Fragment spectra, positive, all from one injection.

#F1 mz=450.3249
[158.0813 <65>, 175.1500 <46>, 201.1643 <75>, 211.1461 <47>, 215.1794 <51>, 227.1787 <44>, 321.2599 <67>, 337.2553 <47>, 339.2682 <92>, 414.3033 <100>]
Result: By mass alone: 158.0813 C7H12NO3+. No confident formula. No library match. tR 4.8 min.

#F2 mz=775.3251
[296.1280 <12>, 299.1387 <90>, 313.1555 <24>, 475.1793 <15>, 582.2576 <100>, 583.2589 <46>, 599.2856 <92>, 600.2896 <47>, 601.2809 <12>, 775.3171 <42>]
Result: Best ion formula, uncertain: C40H47N4O12+. Class: Tetrapyrroles and derivatives. tR 4.4 min.
Peak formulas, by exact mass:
296.1280 C18H18NO3+
299.1387 C17H19N2O3+
313.1555 C18H21N2O3+
582.2576 C31H38N2O9+•
775.3171 precursor

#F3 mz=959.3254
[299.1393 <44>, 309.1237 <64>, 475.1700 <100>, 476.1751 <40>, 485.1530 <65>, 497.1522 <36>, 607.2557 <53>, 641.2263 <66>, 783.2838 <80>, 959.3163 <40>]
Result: Ion C45H52N4NaO18+, likely [M+Na]+ of C45H52N4O18; structure open. tR 4.7 min.
Peak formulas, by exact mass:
299.1393 C17H19N2O3+
309.1237 C18H17N2O3+
959.3163 precursor
Candidates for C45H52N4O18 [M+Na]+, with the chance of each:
Bilirubin diglucuronide, C=CC1=C(C)C(=Cc2[nH]c(Cc3[nH]c(C=C4NC(=O)C(C)=C4C=C)c(C)c3CCC(=O)OC3OC(C(=O)O)C(O)C(O)C3O)c(CCC(=O)OC3OC(C(=O)O)C(O)C(O)C3O)c2C)NC1=O: 0.18
something else: 0.82

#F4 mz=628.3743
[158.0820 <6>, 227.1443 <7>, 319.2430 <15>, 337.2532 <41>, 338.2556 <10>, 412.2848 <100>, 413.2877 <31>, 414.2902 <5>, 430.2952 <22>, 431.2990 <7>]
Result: Ion C32H54NO11+, likely [M+H]+ of C32H53NO11; structure open. tR 4.5 min.

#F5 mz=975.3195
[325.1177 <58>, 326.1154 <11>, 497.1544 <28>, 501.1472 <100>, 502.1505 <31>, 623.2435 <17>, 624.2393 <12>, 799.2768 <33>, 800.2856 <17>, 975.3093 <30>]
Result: Best ion formula, uncertain: C45H52N4NaO19+. Another ion of the same compound would help confirm this. tR 4.4 min.
Peak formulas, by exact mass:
325.1177 C18H17N2O4+
326.1154 C20H17NNaO2+
975.3093 precursor

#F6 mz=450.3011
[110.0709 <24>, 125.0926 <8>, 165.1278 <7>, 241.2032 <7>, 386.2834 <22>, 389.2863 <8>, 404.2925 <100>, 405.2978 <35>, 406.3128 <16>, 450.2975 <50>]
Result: Neutral losses: CH2O2 to 404.2925. By mass alone: 165.1278 C11H17O+, 110.0709 C5H8N3+. Often a marker: 110.0709 (histidine immonium); isomers are possible. No confident formula. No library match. tR 4.6 min.

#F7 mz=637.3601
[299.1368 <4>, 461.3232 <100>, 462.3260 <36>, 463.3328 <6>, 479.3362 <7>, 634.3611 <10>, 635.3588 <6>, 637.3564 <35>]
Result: Ion C32H54NaO11+, likely [M+Na]+ of C32H54O11; structure open. Class: Steroids and steroid derivatives. Another ion of the same compound would help confirm this. tR 4.7 min.
Peak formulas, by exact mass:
461.3232 C26H46NaO5+ (loss of C6H8O6)
637.3564 precursor

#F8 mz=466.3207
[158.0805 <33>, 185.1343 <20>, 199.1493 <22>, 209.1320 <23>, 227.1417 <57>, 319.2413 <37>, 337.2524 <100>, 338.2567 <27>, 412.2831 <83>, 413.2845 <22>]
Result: No confident formula. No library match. tR 4.5 min.

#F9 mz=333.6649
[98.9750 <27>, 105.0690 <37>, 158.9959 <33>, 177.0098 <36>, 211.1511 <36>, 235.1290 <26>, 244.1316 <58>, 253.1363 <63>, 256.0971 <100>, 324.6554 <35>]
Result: No confident formula. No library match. tR 4.5 min.

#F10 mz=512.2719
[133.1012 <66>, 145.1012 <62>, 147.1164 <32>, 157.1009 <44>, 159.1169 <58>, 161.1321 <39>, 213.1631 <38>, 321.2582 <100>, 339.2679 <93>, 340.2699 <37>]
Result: Best ion formula, uncertain: C26H42NO7S+. Class: Steroids and steroid derivatives. tR 4.8 min.
Peak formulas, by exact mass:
133.1012 C10H13+
145.1012 C11H13+
147.1164 C11H15+
157.1009 C12H13+
159.1169 C12H15+
161.1321 C12H17+
213.1631 C16H21+
321.2582 C24H33+ (loss of C2H9NO7S)
339.2679 C24H35O+ (loss of C2H7NO6S)
Candidates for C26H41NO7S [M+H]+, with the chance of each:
CC(CCC(=O)NCC(=O)O)C1CCC2C3CC=C4CC(OS(=O)(=O)O)CCC4(C)C3CCC12C: 0.13
something else: 0.87

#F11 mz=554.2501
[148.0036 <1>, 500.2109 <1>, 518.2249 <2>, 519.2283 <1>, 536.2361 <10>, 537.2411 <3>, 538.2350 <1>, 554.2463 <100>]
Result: Neutral losses: H2O to 536.2361, 2 H2O to 518.2249. Candidate ion formulas, none certain: C23H40NO14+ 0.86. The first would be C23H39NO14 as [M+H]+. If C23H40NO14+: assigned ions: 536.2361 C23H38NO13+, 518.2249 C23H36NO12+. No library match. tR 4.4 min.

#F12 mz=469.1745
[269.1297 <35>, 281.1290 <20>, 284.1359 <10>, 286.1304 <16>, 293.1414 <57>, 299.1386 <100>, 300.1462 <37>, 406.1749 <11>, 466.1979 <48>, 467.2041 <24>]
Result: No confident formula. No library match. tR 4.7 min.

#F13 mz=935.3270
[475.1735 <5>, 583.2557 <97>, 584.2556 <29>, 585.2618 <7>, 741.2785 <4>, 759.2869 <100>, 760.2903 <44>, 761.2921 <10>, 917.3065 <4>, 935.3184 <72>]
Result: Best ion formula, uncertain: C45H51N4O18+. tR 4.5 min.

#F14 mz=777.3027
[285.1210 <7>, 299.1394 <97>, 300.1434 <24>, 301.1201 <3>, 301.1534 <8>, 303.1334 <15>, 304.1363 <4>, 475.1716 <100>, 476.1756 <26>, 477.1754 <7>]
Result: Ion C39H45N4O13+, likely [M+H]+ of C39H44N4O13; structure open. Class: Tetrapyrroles and derivatives. tR 4.6 min.
Peak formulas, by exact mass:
299.1394 C17H19N2O3+
303.1334 C16H19N2O4+
475.1716 C23H27N2O9+

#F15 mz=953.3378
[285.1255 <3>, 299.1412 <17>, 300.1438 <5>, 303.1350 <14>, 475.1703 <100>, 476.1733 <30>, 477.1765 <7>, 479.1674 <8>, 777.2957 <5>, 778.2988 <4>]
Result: Ion C45H53N4O19+, likely [M+H]+ of C45H52N4O19; structure open. tR 4.4 min.
Peak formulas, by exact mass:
299.1412 C20H17N3+•
303.1350 C16H19N2O4+
479.1674 C22H27N2O10+

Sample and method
Organism: Homo sapiens
MS platform: maXis
Study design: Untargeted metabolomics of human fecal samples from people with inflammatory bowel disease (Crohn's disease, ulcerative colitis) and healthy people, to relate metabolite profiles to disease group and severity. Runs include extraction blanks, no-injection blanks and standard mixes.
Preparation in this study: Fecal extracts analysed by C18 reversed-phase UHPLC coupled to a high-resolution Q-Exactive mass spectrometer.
This injection: clinical group: Crohn's disease; material: feces
Title: IBD Severity Part 2 Human Samples
Tags: Human, IBD, Fecal, Serum
